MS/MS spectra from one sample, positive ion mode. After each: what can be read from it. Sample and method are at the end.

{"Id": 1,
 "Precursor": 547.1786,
 "peak_list": [[547.177, 25, "C25H32NaO12+ precursor"], [504.192, 5], [503.188, 100, "C24H32NaO10+ (CO2 lost)"], [487.181, 2], [461.178, 5, "C22H30NaO9+ (C3H2O3 lost)"], [443.167, 4], [276.096, 10], [261.076, 2], [234.086, 6], [217.083, 3], [216.075, 6], [203.071, 4], [190.061, 3], [189.055, 6, "C11H9O3+"], [163.042, 2]]}
ID: Ion formula probably C25H32NaO12+. Collision energy 27.5.

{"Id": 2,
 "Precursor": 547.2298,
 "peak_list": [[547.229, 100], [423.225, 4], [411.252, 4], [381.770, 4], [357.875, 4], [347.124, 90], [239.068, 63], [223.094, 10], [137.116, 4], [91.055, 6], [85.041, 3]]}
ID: Ion formula probably C30H36NaO8+. Collision energy 27.5.

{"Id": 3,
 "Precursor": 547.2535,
 "peak_list": [[339.108, 5, "C16H19O8+"], [321.097, 3], [191.143, 7, "C13H19O+"], [177.055, 100, "C10H9O3+"], [149.060, 6, "C9H9O2+"], [145.028, 43, "C9H5O2+"], [137.096, 9, "C9H13O+"], [133.101, 15, "C10H13+"], [121.101, 2], [117.034, 16, "C8H5O+"], [107.086, 3], [105.070, 3], [91.055, 2], [89.039, 5, "C7H5+"], [81.034, 2]]}
ID: Likely formula C29H38O10 ([M+H]+, ion C29H39O10+). Collision energy 27.5.
